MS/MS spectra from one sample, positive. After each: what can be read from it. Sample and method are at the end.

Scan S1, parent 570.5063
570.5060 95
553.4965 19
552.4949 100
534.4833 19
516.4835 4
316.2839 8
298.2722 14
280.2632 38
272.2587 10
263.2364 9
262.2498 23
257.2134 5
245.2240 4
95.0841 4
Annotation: C34H68NO5+; most likely C34H67NO5 as [M+H]+. No structure assigned. RT 951 s.
Peak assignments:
- 570.5060: C34H68NO5+ precursor
- 552.4949: C34H66NO4+ (loss of H2O)
- 534.4833: C34H64NO3+ (loss of 2 H2O)
- 316.2839: C18H38NO3+
- 298.2722: C18H36NO2+
- 263.2364: C18H31O+
- 262.2498: C18H32N+

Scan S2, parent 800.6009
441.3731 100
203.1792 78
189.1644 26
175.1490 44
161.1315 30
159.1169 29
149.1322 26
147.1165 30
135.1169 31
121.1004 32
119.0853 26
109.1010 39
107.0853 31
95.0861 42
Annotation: Fragments with one fitting formula: 119.0853 C9H11+, 109.1010 C8H13+, 107.0853 C8H11+. No confident formula. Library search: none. RT 949 s.

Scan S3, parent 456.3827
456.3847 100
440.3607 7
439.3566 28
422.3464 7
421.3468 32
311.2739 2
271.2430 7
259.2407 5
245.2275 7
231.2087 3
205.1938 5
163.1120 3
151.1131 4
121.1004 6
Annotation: No confident formula. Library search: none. RT 950 s.

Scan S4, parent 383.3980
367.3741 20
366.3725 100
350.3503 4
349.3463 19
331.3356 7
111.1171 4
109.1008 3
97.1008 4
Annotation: Composition C24H51N2O+; not identified further. This ion alone may not settle the call. RT 952 s.

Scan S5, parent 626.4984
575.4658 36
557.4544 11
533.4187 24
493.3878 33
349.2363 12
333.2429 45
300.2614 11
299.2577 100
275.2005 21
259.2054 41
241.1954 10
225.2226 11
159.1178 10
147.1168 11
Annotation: Tentative composition C36H68NO7+. RT 948 s.
Peak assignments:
- 533.4187: C33H57O5+ (loss of C3H11NO2)
- 333.2429: C24H31N+•
- 299.2577: C21H33N+•

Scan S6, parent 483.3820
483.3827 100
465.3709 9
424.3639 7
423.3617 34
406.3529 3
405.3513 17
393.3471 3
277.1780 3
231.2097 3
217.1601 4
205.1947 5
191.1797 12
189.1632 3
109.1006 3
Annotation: Mass differences fit H2O to 465.3709. Fragments with one fitting formula: 109.1006 C8H13+. No confident formula. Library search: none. RT 952 s.

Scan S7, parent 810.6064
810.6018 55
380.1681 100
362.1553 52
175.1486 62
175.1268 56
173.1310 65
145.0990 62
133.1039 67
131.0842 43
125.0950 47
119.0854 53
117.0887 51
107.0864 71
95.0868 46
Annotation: Tentative composition C46H84NO10+. RT 951 s.
Peak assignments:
- 810.6018: C46H84NO10+ precursor
- 380.1681: C19H26NO7+
- 362.1553: C19H24NO6+
- 173.1310: C13H17+
- 131.0842: C10H11+
- 125.0950: C8H13O+
- 119.0854: C9H11+

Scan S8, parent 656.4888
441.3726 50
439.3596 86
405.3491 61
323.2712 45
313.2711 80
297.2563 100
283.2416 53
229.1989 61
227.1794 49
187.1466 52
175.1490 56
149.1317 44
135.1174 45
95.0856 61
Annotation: Fragments with one fitting formula: 95.0856 C7H11+. No confident formula. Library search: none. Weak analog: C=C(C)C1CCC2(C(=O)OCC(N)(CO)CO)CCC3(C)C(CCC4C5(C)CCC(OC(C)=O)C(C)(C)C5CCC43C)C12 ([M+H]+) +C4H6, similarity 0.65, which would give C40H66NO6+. RT 953 s.

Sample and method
Sample origin: Euphorbia lagascae
Acquired on: maXis
Study design: Pooled ethyl acetate extracts of 43 Euphorbia species from a botanical garden greenhouse were profiled by LC-MS/MS to compare specialized metabolite diversity across species and subgeneric clades. The design is a species survey with one pooled extract per species.
Method: LC-MS/MS reverse phase C18, ESI positive, qTOF maXis II
Extract: ethyl acetate then acetonitrile
Material: whole plant, pooled specimens
Setting: botanical garden greenhouse
Title: Metabolomic profiles of 43 Euphorbia species
